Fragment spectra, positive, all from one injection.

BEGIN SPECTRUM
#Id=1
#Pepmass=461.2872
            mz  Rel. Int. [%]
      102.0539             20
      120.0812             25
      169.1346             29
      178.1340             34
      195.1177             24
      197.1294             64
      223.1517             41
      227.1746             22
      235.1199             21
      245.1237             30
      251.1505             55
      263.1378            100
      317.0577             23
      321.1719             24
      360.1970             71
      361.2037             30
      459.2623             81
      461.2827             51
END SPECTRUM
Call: Fragments with one fitting formula: 169.1346 C9H17N2O+, 102.0539 C4H8NO2+. Formula: undetermined. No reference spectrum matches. RT 2.8 min.

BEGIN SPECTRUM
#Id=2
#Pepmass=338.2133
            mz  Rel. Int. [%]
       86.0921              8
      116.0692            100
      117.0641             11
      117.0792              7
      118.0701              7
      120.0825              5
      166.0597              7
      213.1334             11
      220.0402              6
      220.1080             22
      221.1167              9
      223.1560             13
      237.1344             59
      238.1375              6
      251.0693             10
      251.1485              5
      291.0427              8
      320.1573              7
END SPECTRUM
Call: Fragments with one fitting formula: 117.0641 C4H9N2O2+, 116.0692 C5H10NO2+. Formula: undetermined. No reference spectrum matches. RT 3.1 min.

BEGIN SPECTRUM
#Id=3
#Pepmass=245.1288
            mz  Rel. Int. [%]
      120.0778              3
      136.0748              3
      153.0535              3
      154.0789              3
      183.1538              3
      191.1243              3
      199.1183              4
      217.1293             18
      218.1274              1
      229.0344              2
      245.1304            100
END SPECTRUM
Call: The ion is C14H17N2O2+. A better scan would help confirm this. RT 2.7 min.

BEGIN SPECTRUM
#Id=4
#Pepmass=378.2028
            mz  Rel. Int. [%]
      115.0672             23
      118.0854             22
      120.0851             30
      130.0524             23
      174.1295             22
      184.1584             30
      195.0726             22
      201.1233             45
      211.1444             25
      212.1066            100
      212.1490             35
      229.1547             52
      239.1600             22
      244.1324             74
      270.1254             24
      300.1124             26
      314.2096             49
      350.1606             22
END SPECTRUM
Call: Fragments with one fitting formula: 118.0854 C5H12NO2+. Formula: undetermined. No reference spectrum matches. RT 2.8 min.

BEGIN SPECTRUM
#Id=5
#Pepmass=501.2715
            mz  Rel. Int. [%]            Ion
      116.0715              9    C5H10NO2+
      136.0760              7     C8H10NO+
      155.0858             12      C12H11+
      169.1292             16
      181.1003              8      C14H13+
      197.1273             17  C10H17N2O2+
      213.0866             10     C10H9N6+
      213.1602             16  C11H21N2O2+
      215.1383            100
      216.1374             20    C14H18NO+
      230.1150              7
      255.1459             10   C16H19N2O+
      258.1152              7
      272.1605             88
      273.1626             10
      292.1263             21    C15H14N7+
      385.2442             16   C19H29N8O+
      421.1769             24
END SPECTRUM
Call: Best ion formula, uncertain: C27H33N8O2+. A better scan would help confirm this. RT 3.1 min.
Candidates for C27H32N8O2 [M+H]+, with the chance of each: CCc1nc(N)nc(N)c1-c1ccc(OCCCOc2ccc(-c3c(N)nc(N)nc3CC)cc2)cc1: 20%; other: 80%

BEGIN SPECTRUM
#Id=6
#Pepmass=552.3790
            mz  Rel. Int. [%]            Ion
      116.0703              3    C5H10NO2+
      168.9464              3
      183.1483             12   C10H19N2O+
      204.1099              3
      211.1436             14  C11H19N2O2+
      222.1148              3
      229.1562             45
      230.0921              3  C12H12N3O2+
      230.1517              3
      231.1136              3
      321.9272              4
      324.2278              5  C17H30N3O3+
      326.2103              3
      342.1767              3  C14H24N5O5+
      342.2555              4   C21H32N3O+
      409.2642              3  C22H37N2O5+
      424.1821              3
      552.3753            100    precursor
END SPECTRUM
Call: Ion C28H50N5O6+, likely [M+H]+ of C28H49N5O6; structure open. Likely class: Carboxylic acids and derivatives. A better scan would help confirm this. RT 3.5 min.
Candidates for C28H49N5O6 [M+H]+, with the chance of each: CCC(C)C(N)C(=O)N1CCCC1C(=O)NC(C(=O)N1CCCC1C(=O)NC(C(=O)O)C(C)CC)C(C)CC (in silico): 13%; CC(C)CC(N)C(=O)N1CCCC1C(=O)NC(CC(C)C)C(=O)N1CCCC1C(=O)NC(CC(C)C)C(=O)O: 4%; other: 83%

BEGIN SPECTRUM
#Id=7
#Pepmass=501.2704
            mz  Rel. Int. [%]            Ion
      116.0757              6
      127.0839              6
      136.0766              8     C8H10NO+
      155.0840             11      C12H11+
      169.1355             27
      197.1272             13
      215.1394            100
      216.1413              8
      230.1134             26    C10H12N7+
      254.1474              6
      264.1380              5    C18H18NO+
      272.1594             94    C13H18N7+
      273.1566             13
      292.1316             24
      385.2490             18
      386.2437              5
      421.1656             16
      422.1815              5
END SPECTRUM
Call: Best ion formula, uncertain: C27H33N8O2+. A better scan would help confirm this. RT 3.1 min.
Candidates for C27H32N8O2 [M+H]+, with the chance of each: CCc1nc(N)nc(N)c1-c1ccc(OCCCOc2ccc(-c3c(N)nc(N)nc3CC)cc2)cc1: 24%; other: 76%

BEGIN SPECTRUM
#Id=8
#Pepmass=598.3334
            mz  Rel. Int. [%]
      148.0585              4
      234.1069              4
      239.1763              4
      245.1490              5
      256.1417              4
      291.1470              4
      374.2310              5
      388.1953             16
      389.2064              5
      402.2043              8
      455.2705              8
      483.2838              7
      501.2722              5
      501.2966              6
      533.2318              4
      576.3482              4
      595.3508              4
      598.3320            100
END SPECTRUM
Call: Ion C28H45N7NaO6+, likely [M+Na]+ of C28H45N7O6; structure open. Another ion of the same compound would help confirm this. RT 2.8 min.

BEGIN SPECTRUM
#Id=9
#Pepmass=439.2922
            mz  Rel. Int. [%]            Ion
       86.0968             25      C5H12N+
       87.1017             20
      113.0099             25
      116.0733             33
      128.0712             24    C6H10NO2+
      183.1455             43
      194.1168             28   C11H16NO2+
      217.1111             21
      218.1443             31
      229.1037             26
      229.1548            100  C11H21N2O3+
      233.0919             27  C12H13N2O3+
      244.1656             24  C11H22N3O3+
      308.0610             25
      308.2035             26
      326.2065             84
      327.2047             30
      439.2916             83    precursor
END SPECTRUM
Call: Ion C22H39N4O5+, likely [M+H]+ of C22H38N4O5; structure open. Likely class: Polypeptides. A better scan would help confirm this. RT 2.9 min.

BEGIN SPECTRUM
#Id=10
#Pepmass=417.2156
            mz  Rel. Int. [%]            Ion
      116.0606             10
      120.0813             24      C8H10N+
      127.0861             26    C6H11N2O+
      137.0967              9      C9H13O+
      155.0807             29   C7H11N2O2+
      166.0786              8
      217.1387              8
      229.1590             20     C16H21O+
      255.0632             27    C15H11O4+
      256.0751             10    C18H10NO+
      263.1393             15
      264.1406             11
      274.1534             27  C15H20N3O2+
      302.1499             74  C16H20N3O3+
      303.1495             22   C20H19N2O+
      341.1719             10
      390.1809             16
      417.2100            100    precursor
END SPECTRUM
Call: Ion C21H29N4O5+, likely [M+H]+ of C21H28N4O5; structure open. Likely class: Polypeptides. A better scan would help confirm this. RT 2.6 min.
Candidates for C21H28N4O5 [M+H]+, with the chance of each: NCC(=O)N1CCCC1C(=O)NC(Cc1ccccc1)C(=O)N1CCCC1C(=O)O (in silico): 13%; other: 87%

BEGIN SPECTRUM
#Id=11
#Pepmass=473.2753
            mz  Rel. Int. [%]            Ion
      155.0767              7
      169.1370             13
      198.0864              5   C8H12N3O3+
      215.1345              5
      217.1334             14   C13H17N2O+
      218.1175             10   C13H16NO2+
      229.1116             10
      229.1523            100  C11H21N2O3+
      230.1557             17
      242.1535              6    C16H20NO+
      245.1264              9  C14H17N2O2+
      263.1356              8
      278.1962              6   C13H28NO5+
      284.9193              7
      328.2288              6   C21H30NO2+
      330.2103              7
      382.1199              6
      473.2729             71    precursor
END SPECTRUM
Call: Ion C25H37N4O5+, likely [M+H]+ of C25H36N4O5; structure open. Likely class: Polypeptides. A better scan would help confirm this. RT 3.2 min.
Candidates for C25H36N4O5 [M+H]+, with the chance of each: CCC(C)C(NC(=O)C1CCCN1C(=O)C(Cc1ccccc1)NC(=O)C1CCCN1)C(=O)O (in silico): 17%; CC(C)CC(NC(=O)C1CCCN1C(=O)C(Cc1ccccc1)NC(=O)C1CCCN1)C(=O)O (in silico): 3%; other: 80%

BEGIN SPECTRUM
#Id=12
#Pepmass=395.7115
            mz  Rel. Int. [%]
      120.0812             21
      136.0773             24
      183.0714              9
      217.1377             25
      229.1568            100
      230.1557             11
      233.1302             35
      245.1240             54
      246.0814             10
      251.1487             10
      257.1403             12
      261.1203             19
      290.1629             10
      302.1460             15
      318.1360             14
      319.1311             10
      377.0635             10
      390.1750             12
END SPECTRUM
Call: Formula: undetermined. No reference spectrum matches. RT 3.4 min.

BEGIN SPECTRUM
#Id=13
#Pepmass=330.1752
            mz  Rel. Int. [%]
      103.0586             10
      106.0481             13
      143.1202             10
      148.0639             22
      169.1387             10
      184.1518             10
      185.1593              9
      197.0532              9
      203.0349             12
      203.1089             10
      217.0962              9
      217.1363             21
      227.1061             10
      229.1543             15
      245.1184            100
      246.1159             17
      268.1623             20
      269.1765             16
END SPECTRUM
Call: Fragments with one fitting formula: 106.0481 C3H8NO3+. Formula: undetermined. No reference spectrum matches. RT 2.7 min.

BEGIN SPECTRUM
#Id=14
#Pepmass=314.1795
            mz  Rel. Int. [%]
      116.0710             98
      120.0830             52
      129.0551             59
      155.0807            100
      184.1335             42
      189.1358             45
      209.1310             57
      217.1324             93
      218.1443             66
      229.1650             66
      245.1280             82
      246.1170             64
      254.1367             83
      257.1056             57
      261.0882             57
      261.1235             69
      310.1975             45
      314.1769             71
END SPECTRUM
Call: Neutral losses: C5H8 to 246.1170. Fragments with one fitting formula: 116.0710 C5H10NO2+. Formula: undetermined. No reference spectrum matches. RT 3.2 min.

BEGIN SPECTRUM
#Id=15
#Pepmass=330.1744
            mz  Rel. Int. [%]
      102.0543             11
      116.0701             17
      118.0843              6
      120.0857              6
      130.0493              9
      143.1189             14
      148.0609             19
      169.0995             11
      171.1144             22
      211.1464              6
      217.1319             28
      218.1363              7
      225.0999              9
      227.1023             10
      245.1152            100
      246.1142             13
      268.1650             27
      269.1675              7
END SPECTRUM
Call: Fragments with one fitting formula: 143.1189 C7H15N2O+, 118.0843 C5H12NO2+, 116.0701 C5H10NO2+, 102.0543 C4H8NO2+. Formula: undetermined. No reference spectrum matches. RT 2.8 min.

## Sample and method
Organism: Staphylococcus aureus
Instrument: maXis
Extract: ethyl acetate/methanol 50/50, SPE Oasis HLB
Material: bacterial isolate extract
Clinical group: atopic dermatitis
Study: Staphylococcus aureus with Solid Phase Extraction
